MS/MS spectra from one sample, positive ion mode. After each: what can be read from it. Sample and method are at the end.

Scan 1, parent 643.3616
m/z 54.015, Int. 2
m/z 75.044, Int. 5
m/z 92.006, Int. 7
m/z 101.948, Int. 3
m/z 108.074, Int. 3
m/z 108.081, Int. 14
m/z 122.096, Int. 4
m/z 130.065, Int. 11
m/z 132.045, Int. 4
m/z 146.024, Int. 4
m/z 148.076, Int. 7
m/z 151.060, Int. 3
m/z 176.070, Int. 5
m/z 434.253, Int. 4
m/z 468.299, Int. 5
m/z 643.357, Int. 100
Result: By mass alone: 130.065 C9H8N+, 122.096 C8H12N+, 108.081 C7H10N+, 75.044 C3H7O2+. Often a marker: 130.065 (indole methylene); isomers are possible. Formula: undetermined. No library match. Eluted at 2.7 min.

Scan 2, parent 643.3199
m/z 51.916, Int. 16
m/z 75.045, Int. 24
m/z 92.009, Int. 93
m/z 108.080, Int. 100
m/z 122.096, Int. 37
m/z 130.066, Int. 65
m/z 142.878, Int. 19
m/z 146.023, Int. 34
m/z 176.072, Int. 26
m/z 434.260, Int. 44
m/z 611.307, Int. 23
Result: By mass alone: 130.066 C9H8N+, 122.096 C8H12N+, 108.080 C7H10N+, 75.045 C3H7O2+. Often a marker: 130.066 (indole methylene); isomers are possible. Formula: undetermined. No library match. Eluted at 2.7 min.

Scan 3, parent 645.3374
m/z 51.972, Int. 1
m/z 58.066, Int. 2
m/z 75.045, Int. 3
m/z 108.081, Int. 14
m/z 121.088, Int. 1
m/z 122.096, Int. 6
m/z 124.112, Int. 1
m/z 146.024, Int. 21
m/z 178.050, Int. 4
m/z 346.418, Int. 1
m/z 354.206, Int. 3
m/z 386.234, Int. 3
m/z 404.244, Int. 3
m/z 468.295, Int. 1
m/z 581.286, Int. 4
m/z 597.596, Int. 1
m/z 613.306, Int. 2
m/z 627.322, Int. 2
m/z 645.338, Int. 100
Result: By mass alone: 124.112 C8H14N+, 122.096 C8H12N+, 108.081 C7H10N+, 75.045 C3H7O2+, 58.066 C3H8N+. Formula candidates: C34H49N2O10+ 0.09. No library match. Eluted at 2.7 min.

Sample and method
Mass spectrometer: LTQ Orbitrap
Run type: standard
Material: pure plant-isolated natural compound
Method: positive mode, LTQ Orbitrap
Project: MSMS-Chooser-[PF017811-01]
Accession: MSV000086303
